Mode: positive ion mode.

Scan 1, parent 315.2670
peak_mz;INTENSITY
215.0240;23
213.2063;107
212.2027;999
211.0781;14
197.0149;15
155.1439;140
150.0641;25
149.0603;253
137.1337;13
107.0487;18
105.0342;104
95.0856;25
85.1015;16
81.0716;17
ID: Composition C17H35N2O3+; not identified further. Elutes at 4.5 min.

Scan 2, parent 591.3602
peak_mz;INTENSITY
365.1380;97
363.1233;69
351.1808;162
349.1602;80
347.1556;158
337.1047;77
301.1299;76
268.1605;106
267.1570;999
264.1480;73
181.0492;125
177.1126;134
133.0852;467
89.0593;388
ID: [M+H]+ of C26H54O14, probably HO-PEG13-OH, OCCOCCOCCOCCOCCOCCOCCOCCOCCOCCOCCOCCOCCO. Likely class: Organooxygen compounds. Elutes at 3.4 min.
Annotated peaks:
  347.1556 C12H27O11+
  301.1299 C14H21O7+
  267.1570 C15H23O4+
  181.0492 C9H9O4+
  177.1126 C8H17O4+ from *CCOCCOCCOCCO
  133.0852 C6H13O3+ from *CCOCCOCCO
  89.0593 C4H9O2+ from *CCOCCO
Structure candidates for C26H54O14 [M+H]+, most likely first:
  HO-PEG13-OH, OCCOCCOCCOCCOCCOCCOCCOCCOCCOCCOCCOCCOCCO (71%)
  other (29%)

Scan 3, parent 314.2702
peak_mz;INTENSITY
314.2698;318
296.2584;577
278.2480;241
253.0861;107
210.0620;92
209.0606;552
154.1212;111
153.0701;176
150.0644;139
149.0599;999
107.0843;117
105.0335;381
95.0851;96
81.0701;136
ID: Ion formula probably C18H36NO3+. Elutes at 4.9 min.

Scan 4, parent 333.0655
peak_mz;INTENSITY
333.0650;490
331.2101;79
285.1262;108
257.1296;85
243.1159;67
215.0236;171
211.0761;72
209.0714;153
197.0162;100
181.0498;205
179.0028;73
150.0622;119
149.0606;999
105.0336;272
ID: Likely inorganic or metal-containing ion. This scan alone may not settle the call. Elutes at 3.9 min.

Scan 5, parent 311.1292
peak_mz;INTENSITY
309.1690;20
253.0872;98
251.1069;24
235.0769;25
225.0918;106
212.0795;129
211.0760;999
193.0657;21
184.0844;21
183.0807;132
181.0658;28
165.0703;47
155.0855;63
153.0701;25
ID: Ion C19H19O4+, likely [M+H]+ of C19H18O4; structure open. This scan alone may not settle the call. Elutes at 3.6 min.
Annotated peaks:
  253.0872 C16H13O3+ (loss of C3H6O)
  225.0918 C15H13O2+ (loss of C4H6O2)
  211.0760 C14H11O2+
  183.0807 C13H11O+
  165.0703 C13H9+
  155.0855 C12H11+
Structure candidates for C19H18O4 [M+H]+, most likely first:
  O=C1CCc2ccc(O)c(c2)-c2cc(ccc2O)CCC2OC12 (11%)
  O=C1Cc2ccc(O)c(c2)-c2cc(ccc2O)CCCC2OC12 (9%)
  O=C1C=CCCc2ccc(O)c(c2)-c2cc(ccc2O)CC1O (4%)
  c1cc2c(cc1OCC1CO1)Cc1cc(OCC3CO3)ccc1-2 (3%)
  other (73%)

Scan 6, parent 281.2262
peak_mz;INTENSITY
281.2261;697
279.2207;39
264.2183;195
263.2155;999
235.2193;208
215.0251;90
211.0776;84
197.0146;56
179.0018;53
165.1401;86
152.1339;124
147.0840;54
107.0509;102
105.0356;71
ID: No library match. Formula: undetermined. Mass differences fit H2O to 263.2155, CH2O2 to 235.2193. Elutes at 4.1 min.

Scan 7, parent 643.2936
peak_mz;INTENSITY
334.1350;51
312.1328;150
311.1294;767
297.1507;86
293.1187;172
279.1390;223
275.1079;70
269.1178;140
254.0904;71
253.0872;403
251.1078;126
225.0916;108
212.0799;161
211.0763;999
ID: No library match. Formula candidates: C31H47O14+ (98% of fragment height). Elutes at 3.6 min.

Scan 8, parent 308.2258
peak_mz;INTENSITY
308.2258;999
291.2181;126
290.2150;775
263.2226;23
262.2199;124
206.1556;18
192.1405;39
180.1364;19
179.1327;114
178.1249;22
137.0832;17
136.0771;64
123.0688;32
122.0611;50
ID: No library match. Formula candidates: C15H34NO3S+ (79% of fragment height). Mass differences fit H2O to 290.2150, CH2O2 to 262.2199. Elutes at 4.2 min.

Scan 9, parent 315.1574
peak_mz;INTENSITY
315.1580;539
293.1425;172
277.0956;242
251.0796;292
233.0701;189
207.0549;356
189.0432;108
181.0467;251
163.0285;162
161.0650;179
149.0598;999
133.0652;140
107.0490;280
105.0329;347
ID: Ion formula probably C19H23O4+. Elutes at 3.4 min.
Annotated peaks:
  315.1580 C19H23O4+ (precursor)
  181.0467 C9H9O4+
  149.0598 C9H9O2+
  133.0652 C9H9O+
  107.0490 C7H7O+
  105.0329 C7H5O+

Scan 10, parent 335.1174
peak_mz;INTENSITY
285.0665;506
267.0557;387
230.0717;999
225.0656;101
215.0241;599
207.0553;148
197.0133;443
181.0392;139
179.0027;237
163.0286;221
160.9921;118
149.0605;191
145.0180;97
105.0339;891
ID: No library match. Formula candidates: C15H19N4O3S+ (97% of fragment height). Mass differences fit C5H8 to 267.0557. Elutes at 3.7 min.

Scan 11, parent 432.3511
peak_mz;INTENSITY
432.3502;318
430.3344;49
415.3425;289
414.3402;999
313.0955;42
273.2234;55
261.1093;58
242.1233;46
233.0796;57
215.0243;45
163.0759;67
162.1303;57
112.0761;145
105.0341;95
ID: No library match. Formula candidates: C24H50NO3S+ (67% of fragment height). Mass differences fit H2O to 414.3402. Elutes at 4.5 min.

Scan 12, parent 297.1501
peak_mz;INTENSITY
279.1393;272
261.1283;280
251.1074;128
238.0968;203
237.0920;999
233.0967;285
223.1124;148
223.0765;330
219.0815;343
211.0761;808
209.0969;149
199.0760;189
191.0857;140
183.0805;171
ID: Likely metal adduct ion. Elutes at 3.6 min.

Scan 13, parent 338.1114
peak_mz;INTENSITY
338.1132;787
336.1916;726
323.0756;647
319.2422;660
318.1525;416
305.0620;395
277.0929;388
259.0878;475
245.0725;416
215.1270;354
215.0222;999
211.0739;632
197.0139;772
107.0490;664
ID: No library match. Formula: undetermined. Elutes at 3.9 min.

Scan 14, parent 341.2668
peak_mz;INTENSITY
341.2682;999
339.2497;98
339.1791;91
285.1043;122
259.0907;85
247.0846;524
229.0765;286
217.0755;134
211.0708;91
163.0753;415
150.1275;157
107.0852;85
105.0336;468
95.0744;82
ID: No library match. Formula: undetermined. Elutes at 4.9 min.

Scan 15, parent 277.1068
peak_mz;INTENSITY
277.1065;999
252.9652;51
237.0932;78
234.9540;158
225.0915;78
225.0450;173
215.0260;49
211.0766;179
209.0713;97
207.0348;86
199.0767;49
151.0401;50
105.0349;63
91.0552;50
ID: Ion formula probably C13H18NaO5+. Another ion of the same compound would help confirm this. Elutes at 3.9 min.

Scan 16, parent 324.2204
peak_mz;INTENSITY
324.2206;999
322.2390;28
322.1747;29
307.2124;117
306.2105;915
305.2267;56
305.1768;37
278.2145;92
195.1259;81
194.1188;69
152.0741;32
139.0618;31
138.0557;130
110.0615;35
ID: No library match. Formula candidates: C15H34NO4S+ (52% of fragment height). Mass differences fit H2O to 306.2105, CH2O2 to 278.2145. Elutes at 4.2 min.

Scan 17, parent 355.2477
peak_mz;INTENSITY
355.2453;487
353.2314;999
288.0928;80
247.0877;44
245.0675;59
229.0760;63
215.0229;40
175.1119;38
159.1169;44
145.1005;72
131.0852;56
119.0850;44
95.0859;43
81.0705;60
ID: Ion formula probably C20H35O5+. This scan alone may not settle the call. Elutes at 4.9 min.

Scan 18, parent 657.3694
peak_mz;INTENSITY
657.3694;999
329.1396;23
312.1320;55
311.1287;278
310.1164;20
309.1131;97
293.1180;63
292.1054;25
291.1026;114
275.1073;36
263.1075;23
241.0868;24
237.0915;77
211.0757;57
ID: Tentatively HO-PEG14-OH, OCCOCCOCCOCCOCCOCCOCCOCCOCCOCCOCCOCCOCCOCCO (C28H58O15, [M+Na]+). Another ion of the same compound would help confirm this. Elutes at 3.5 min.
Annotated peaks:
  657.3694 C28H58NaO15+ (precursor)
  241.0868 C15H13O3+
  237.0915 C16H13O2+
  211.0757 C14H11O2+

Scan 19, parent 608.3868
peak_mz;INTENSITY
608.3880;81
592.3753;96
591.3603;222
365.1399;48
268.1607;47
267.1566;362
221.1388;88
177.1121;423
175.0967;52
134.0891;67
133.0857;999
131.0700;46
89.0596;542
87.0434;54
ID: [M+NH4]+ of C26H54O14, probably HO-PEG13-OH, OCCOCCOCCOCCOCCOCCOCCOCCOCCOCCOCCOCCOCCO. Likely class: Organooxygen compounds. Elutes at 3.4 min.
Annotated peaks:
  608.3880 C26H58NO14+ (precursor)
  591.3603 C26H55O14+ (loss of NH3)
  267.1566 C15H23O4+
  221.1388 C10H21O5+ from *CCOCCOCCOCCOCCO
  177.1121 C8H17O4+ from *CCOCCOCCOCCO
  175.0967 C8H15O4+
  133.0857 C6H13O3+ from *CCOCCOCCO
  131.0700 C6H11O3+
  89.0596 C4H9O2+ from *CCOCCO
  87.0434 C4H7O2+
Structure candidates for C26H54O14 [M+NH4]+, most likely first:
  HO-PEG13-OH, OCCOCCOCCOCCOCCOCCOCCOCCOCCOCCOCCOCCOCCO (71%)
  other (29%)

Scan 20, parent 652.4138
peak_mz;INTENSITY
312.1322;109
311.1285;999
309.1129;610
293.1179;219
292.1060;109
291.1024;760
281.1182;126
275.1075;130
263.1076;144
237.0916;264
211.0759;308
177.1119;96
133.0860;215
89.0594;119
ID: Tentatively HO-PEG14-OH, OCCOCCOCCOCCOCCOCCOCCOCCOCCOCCOCCOCCOCCOCCO (C28H58O15, [M+NH4]+). This scan alone may not settle the call. Elutes at 3.5 min.
Annotated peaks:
  311.1285 C19H19O4+
  309.1129 C19H17O4+
  293.1179 C19H17O3+
  291.1024 C19H15O3+
  281.1182 C18H17O3+
  275.1075 C19H15O2+
  263.1076 C18H15O2+
  237.0916 C16H13O2+
  211.0759 C14H11O2+
  177.1119 C8H17O4+
  133.0860 C6H13O3+
  89.0594 C4H9O2+
Structure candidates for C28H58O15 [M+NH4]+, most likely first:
  HO-PEG14-OH, OCCOCCOCCOCCOCCOCCOCCOCCOCCOCCOCCOCCOCCOCCO (64%)
  other (36%)

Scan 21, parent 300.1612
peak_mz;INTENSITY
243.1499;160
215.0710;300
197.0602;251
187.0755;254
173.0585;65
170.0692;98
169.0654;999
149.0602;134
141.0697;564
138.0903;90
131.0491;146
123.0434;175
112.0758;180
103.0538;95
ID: Tentatively O=C(C=CC=CC=Cc1ccc(O)c(O)c1)N1CCCCC1 (C18H21NO3, [M+H]+). Elutes at 4.8 min.
Annotated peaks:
  215.0710 C13H11O3+ (loss of C5H11N)
  197.0602 C13H9O2+
  187.0755 C12H11O2+
  173.0585 C11H9O2+
  169.0654 C12H9O+
  149.0602 C9H9O2+
  141.0697 C11H9+
  138.0903 C8H12NO+
  131.0491 C9H7O+
  123.0434 C7H7O2+
  112.0758 C6H10NO+
  103.0538 C8H7+
Structure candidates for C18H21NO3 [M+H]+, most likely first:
  O=C(C=CC=CC=Cc1ccc(O)c(O)c1)N1CCCCC1 (67%)
  other (33%)

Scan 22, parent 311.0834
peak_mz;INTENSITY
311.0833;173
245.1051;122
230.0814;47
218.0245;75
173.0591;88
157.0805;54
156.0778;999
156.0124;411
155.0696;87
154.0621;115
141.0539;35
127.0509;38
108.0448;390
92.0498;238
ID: [M+H]+ of C12H14N4O4S, probably Sulfadimethoxine, COc1cc(NS(=O)(=O)c2ccc(N)cc2)nc(OC)n1. Elutes at 3.9 min.
Annotated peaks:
  245.1051 C12H13N4O2+ (loss of H2O2S)
  156.0124 C6H6NO2S+ from *S(=O)(=O)c1ccc(N)cc1
  155.0696 C8H11O3+
  108.0448 C6H6NO+
  92.0498 C6H6N+ from *c1ccc(N)cc1
Structure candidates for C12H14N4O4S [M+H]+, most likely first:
  Sulfadimethoxine, COc1cc(NS(=O)(=O)c2ccc(N)cc2)nc(OC)n1 (79%)
  sulphamoprine, COc1cc(OC)nc(NS(=O)(=O)c2ccc(N)cc2)n1 (9%)
  Sulfadoxine, COc1ncnc(NS(=O)(=O)c2ccc(N)cc2)c1OC (5%)
  other (7%)

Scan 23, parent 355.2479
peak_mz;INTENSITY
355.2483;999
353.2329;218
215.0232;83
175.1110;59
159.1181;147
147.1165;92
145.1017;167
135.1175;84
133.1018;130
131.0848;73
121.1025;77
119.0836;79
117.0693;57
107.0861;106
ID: Ion formula probably C20H35O5+. Elutes at 4.8 min.
Annotated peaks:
  355.2483 C20H35O5+ (precursor)
  175.1110 C12H15O+
  147.1165 C11H15+
  145.1017 C11H13+
  135.1175 C10H15+
  133.1018 C10H13+
  131.0848 C10H11+
  121.1025 C9H13+
  119.0836 C9H11+
  117.0693 C9H9+
  107.0861 C8H11+

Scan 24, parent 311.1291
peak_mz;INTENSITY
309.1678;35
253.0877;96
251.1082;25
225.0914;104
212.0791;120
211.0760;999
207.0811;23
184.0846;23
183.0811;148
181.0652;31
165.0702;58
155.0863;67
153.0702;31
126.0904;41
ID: Ion C19H19O4+, likely [M+H]+ of C19H18O4; structure open. This scan alone may not settle the call. Elutes at 3.6 min.
Annotated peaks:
  253.0877 C16H13O3+ (loss of C3H6O)
  225.0914 C15H13O2+ (loss of C4H6O2)
  211.0760 C14H11O2+
  183.0811 C13H11O+
  165.0702 C13H9+
  155.0863 C12H11+
Structure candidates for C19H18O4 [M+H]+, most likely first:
  O=C1CCc2ccc(O)c(c2)-c2cc(ccc2O)CCC2OC12 (11%)
  O=C1Cc2ccc(O)c(c2)-c2cc(ccc2O)CCCC2OC12 (9%)
  O=C1C=CCCc2ccc(O)c(c2)-c2cc(ccc2O)CC1O (4%)
  c1cc2c(cc1OCC1CO1)Cc1cc(OCC3CO3)ccc1-2 (3%)
  other (73%)

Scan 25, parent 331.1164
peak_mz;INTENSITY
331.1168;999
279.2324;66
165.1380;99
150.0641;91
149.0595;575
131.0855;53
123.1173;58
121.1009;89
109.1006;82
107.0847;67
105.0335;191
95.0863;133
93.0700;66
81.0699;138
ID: Ion formula probably C18H19O6+. This scan alone may not settle the call. Elutes at 4.7 min.
Annotated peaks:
  331.1168 C18H19O6+ (precursor)
  149.0595 C9H9O2+
  131.0855 C10H11+
  121.1009 C9H13+
  109.1006 C8H13+
  107.0847 C8H11+
  105.0335 C7H5O+
  95.0863 C7H11+
  93.0700 C7H9+
  81.0699 C6H9+

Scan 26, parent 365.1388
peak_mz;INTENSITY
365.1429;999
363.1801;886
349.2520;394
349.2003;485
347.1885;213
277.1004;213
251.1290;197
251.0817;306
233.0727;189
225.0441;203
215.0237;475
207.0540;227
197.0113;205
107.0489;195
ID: Composition C20H22NaO5+; not identified further. Another ion of the same compound would help confirm this. Elutes at 3.9 min.

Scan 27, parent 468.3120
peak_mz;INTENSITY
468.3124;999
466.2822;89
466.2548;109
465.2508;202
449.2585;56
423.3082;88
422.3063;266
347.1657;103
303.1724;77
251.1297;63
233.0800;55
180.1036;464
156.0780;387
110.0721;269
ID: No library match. Formula candidates: C22H47NO7P+ (67% of fragment height). Mass differences fit CH2O2 to 422.3063. Elutes at 4.1 min.

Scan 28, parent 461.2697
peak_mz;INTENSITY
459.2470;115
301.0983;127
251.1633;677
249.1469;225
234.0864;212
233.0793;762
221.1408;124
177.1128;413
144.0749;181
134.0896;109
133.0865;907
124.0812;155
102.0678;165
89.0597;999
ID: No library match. Formula: undetermined. Low-mass fragments fit 89.0597 C4H9O2+. Commonly read as 89.0597 (polyethylene glycol unit), though other structures fit. Elutes at 3.8 min.

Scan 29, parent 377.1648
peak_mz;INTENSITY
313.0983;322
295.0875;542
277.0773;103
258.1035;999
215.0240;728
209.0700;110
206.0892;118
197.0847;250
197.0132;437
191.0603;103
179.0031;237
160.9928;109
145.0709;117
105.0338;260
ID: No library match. Formula candidates: C18H25N4O3S+ (98% of fragment height). Elutes at 4.6 min.

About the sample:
Organism or sample type: Homo sapiens
MS platform: impact
Sample metadata: material: feces; method: C18 reverse phase, positive ESI, Bruker Maxis Impact; extract: methanol-water (1:1); clinical group: healthy
Project: SEED Grants - - Fecal
Tags: GNPS, SEED Grants, Metabolomics, Fecal
Repository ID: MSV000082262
